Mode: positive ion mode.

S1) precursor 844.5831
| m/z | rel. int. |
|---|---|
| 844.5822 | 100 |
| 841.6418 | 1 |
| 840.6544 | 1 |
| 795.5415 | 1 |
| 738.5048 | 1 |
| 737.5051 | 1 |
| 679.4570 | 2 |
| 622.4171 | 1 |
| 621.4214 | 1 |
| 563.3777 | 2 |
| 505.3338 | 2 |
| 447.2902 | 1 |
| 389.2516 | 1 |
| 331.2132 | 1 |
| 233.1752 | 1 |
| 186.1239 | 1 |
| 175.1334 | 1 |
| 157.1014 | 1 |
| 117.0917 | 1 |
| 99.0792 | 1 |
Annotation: Best ion formula, uncertain: C49H83NO8P+. This scan alone may not settle the call. It comes off at 634 s.

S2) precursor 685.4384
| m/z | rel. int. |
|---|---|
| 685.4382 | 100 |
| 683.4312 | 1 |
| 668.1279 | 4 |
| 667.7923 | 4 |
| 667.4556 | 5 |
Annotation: Best ion formula, uncertain: C42H63NaO4P+. Another ion of the same compound would help confirm this. It comes off at 709 s.

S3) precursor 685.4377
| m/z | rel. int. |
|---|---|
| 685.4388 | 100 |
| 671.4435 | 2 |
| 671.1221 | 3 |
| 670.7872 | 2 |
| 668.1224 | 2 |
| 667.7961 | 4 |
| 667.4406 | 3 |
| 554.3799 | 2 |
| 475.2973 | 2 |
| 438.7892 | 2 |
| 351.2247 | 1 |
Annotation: Best ion formula, uncertain: C42H63NaO4P+. Another ion of the same compound would help confirm this. It comes off at 714 s.

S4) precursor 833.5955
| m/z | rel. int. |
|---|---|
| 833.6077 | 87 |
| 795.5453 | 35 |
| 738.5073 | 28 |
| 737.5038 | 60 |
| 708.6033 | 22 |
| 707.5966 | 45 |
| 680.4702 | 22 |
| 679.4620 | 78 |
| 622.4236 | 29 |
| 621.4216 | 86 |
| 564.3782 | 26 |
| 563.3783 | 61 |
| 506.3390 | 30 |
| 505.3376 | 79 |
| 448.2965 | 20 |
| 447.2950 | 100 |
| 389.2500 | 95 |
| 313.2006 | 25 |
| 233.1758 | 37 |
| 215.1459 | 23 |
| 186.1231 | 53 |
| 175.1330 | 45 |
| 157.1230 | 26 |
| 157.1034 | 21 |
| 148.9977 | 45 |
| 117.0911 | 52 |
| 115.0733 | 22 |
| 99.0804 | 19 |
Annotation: Low-mass fragments fit 117.0911 C6H13O2+, 99.0804 C6H11O+. No confident formula. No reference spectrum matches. It comes off at 631 s.

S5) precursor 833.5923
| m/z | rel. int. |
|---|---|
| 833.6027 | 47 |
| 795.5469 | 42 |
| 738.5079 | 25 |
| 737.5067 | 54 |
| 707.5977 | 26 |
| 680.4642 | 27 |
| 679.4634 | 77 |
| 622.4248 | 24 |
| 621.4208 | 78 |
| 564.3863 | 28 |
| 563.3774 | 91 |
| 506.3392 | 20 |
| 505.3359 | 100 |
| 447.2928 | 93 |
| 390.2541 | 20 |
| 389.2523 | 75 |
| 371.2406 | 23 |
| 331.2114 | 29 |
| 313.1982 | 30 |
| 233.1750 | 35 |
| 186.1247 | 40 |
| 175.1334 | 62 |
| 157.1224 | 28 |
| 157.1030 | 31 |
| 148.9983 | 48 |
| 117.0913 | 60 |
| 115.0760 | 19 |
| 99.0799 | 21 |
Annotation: Low-mass fragments fit 157.1224 C9H17O2+, 117.0913 C6H13O2+, 99.0799 C6H11O+. No confident formula. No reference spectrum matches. It comes off at 636 s.

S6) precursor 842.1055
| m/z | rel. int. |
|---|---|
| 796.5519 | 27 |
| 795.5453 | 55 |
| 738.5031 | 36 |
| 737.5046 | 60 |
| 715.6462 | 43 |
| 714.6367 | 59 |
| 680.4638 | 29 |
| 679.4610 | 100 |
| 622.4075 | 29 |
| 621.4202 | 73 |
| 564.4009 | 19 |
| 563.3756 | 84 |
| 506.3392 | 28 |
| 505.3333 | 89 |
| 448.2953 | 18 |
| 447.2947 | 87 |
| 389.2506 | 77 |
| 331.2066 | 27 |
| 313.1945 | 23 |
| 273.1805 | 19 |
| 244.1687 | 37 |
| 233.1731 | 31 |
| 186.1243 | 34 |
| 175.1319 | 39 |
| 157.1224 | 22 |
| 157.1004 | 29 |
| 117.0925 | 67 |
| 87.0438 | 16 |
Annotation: Low-mass fragments fit 157.1224 C9H17O2+, 87.0438 C4H7O2+. No confident formula. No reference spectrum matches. It comes off at 633 s.

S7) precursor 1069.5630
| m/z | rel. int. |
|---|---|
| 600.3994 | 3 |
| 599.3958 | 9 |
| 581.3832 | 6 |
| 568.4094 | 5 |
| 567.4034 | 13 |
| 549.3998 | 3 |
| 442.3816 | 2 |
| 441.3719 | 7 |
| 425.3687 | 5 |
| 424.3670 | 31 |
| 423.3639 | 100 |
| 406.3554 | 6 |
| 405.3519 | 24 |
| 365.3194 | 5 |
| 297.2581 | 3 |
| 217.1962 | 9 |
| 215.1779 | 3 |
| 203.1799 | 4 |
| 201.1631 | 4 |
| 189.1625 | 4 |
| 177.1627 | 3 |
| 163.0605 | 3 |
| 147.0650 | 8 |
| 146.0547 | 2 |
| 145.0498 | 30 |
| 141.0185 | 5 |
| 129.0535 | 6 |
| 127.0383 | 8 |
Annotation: Low-mass fragments fit 147.0650 C6H11O4+, 145.0498 C6H9O4+, 141.0185 C6H5O4+. No confident formula. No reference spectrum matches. It comes off at 368 s.

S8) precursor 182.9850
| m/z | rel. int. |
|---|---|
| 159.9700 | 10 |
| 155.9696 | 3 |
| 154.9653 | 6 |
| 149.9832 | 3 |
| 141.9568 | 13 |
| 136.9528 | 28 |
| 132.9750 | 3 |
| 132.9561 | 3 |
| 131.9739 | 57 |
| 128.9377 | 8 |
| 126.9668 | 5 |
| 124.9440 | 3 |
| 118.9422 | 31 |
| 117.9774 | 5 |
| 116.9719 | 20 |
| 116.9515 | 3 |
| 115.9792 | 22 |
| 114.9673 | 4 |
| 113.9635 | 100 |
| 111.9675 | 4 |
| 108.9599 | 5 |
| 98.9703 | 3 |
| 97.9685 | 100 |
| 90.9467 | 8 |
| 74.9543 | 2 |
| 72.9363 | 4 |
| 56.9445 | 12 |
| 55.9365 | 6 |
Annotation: Reads as inorganic or metal-containing ion. (p = 0.80). It comes off at 806 s.

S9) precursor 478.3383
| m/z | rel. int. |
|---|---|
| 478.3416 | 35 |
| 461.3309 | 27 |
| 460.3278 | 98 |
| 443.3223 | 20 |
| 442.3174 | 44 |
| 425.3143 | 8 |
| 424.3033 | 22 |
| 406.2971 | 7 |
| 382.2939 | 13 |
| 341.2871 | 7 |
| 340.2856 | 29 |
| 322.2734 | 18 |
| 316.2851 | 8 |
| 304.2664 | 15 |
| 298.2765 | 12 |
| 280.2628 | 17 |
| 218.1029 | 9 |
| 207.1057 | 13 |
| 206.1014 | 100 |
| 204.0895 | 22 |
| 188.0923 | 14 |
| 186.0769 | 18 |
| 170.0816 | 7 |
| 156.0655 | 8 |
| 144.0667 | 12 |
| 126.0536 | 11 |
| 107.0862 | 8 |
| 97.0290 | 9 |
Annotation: Likely formula C24H47NO8 ([M+H]+, ion C24H48NO8+). It comes off at 365 s.

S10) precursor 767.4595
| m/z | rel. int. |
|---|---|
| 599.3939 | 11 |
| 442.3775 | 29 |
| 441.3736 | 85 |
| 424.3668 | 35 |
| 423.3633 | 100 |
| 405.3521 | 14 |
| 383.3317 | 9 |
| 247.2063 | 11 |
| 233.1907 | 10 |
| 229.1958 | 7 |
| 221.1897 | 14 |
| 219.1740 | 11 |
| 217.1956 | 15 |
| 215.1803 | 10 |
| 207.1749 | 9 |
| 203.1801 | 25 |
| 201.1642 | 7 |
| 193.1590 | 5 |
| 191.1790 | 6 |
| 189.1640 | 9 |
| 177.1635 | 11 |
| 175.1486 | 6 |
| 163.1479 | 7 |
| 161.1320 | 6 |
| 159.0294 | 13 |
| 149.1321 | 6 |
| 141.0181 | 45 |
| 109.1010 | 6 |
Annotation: The ion is C41H67O13+. It comes off at 358 s.

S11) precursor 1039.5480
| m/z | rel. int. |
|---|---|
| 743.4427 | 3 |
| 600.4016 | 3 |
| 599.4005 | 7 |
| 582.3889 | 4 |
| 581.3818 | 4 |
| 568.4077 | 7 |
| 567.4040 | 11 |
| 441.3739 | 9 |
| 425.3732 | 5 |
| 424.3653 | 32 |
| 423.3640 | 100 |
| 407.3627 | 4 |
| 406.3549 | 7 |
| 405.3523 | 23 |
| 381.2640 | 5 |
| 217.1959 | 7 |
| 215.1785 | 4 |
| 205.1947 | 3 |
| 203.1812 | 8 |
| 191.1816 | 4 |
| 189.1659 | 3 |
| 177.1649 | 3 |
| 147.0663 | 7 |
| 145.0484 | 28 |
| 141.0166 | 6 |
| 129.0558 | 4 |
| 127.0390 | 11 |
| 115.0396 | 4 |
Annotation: Best ion formula, uncertain: C53H83O20+. Another ion of the same compound would help confirm this. It comes off at 374 s.

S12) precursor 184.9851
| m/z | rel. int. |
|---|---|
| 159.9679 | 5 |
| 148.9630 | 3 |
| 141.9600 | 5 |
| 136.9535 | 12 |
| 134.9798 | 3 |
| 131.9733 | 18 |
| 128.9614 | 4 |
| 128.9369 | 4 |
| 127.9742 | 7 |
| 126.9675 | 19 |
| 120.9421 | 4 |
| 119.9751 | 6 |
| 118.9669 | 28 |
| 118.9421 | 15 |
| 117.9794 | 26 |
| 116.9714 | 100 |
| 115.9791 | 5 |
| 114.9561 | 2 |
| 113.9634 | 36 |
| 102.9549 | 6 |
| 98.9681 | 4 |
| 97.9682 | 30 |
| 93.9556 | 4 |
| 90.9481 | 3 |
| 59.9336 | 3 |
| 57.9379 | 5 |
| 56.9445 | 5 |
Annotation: Reads as inorganic or metal-containing ion. (p = 0.80). It comes off at 796 s.

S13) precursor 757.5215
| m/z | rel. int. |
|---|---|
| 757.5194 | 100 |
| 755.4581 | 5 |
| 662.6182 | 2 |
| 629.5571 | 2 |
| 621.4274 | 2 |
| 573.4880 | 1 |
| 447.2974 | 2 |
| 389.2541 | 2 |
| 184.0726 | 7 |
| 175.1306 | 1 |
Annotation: Best ion formula, uncertain: C41H75NO9P+. The selected precursor is its M+1 isotope peak. (p = 0.58). It comes off at 593 s.

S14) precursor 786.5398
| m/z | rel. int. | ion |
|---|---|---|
| 786.5419 | 100 | precursor |
| 737.5029 | 2 |  |
| 685.6051 | 1 |  |
| 679.4580 | 1 |  |
| 665.6188 | 1 |  |
| 664.6160 | 3 |  |
| 660.5994 | 2 |  |
| 659.5937 | 4 |  |
| 658.5838 | 2 |  |
| 657.5808 | 2 | C43H77O4+ |
| 621.4119 | 1 |  |
| 563.3709 | 1 |  |
| 505.3386 | 3 |  |
| 447.2964 | 2 |  |
| 186.1212 | 1 |  |
| 185.0784 | 1 |  |
| 184.0736 | 27 |  |
| 157.1036 | 1 |  |
Annotation: Best ion formula, uncertain: C44H78NNaO7P+. Another ion of the same compound would help confirm this. (p = 0.81). It comes off at 605 s.

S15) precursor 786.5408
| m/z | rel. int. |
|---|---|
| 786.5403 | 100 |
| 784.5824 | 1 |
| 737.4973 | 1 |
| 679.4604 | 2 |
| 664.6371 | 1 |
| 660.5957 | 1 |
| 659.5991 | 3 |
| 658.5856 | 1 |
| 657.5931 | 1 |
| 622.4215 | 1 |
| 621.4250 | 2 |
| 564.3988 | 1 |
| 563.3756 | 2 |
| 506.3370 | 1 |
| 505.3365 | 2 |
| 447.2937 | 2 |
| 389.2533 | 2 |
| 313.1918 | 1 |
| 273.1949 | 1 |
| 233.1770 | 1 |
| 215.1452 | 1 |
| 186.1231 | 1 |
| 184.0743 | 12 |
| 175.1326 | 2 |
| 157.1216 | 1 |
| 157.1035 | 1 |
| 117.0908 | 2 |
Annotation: Best ion formula, uncertain: C44H78NNaO7P+. Another ion of the same compound would help confirm this. It comes off at 607 s.

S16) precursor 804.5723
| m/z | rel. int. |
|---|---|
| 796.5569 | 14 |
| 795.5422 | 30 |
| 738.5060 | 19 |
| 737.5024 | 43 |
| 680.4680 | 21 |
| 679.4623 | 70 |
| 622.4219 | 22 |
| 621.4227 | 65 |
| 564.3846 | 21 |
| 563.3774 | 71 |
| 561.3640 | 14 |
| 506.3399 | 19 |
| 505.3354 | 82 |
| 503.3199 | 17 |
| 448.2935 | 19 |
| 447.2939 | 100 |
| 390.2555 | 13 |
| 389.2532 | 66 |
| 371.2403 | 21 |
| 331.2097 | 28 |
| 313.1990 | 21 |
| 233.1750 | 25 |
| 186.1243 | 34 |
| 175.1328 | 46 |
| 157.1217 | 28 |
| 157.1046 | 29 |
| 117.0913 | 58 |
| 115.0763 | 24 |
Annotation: Low-mass fragments fit 157.1217 C9H17O2+, 117.0913 C6H13O2+. No confident formula. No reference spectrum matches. It comes off at 621 s.

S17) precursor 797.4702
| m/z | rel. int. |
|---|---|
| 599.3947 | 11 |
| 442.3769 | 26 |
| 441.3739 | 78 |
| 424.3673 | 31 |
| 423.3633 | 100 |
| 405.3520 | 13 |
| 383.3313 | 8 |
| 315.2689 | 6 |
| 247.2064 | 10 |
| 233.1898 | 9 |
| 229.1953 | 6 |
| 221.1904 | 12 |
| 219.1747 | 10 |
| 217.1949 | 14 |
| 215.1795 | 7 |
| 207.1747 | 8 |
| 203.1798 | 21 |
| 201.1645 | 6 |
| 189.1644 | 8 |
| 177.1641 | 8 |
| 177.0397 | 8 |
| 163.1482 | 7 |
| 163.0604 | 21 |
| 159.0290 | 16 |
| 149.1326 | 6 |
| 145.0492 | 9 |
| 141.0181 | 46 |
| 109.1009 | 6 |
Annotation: The ion is C42H69O14+. It comes off at 355 s.

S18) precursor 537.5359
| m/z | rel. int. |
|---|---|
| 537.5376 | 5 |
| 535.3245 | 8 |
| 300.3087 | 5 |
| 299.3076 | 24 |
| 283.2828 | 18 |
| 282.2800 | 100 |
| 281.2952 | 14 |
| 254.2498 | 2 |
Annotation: Best ion formula, uncertain: C34H69N2O2+. This scan alone may not settle the call. It comes off at 721 s.

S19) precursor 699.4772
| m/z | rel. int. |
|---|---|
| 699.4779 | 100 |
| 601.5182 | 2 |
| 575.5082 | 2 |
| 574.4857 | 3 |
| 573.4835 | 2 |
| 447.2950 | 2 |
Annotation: Best ion formula, uncertain: C39H70O8P+. The selected precursor is its M+2 isotope peak. It comes off at 571 s.

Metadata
Source given for the study: food metagenome
Instrument: maXis
Sample metadata: food category: food_source_plant; setting: solid material, frozen; extract: ethanol-water (19:1); method: C18 reverse phase UHPLC, ESI positive, Bruker maXis impact HD; material: Miso_fermented_soybean_paste
Project: GFOP - Food - Beverage - Data set 1
Repository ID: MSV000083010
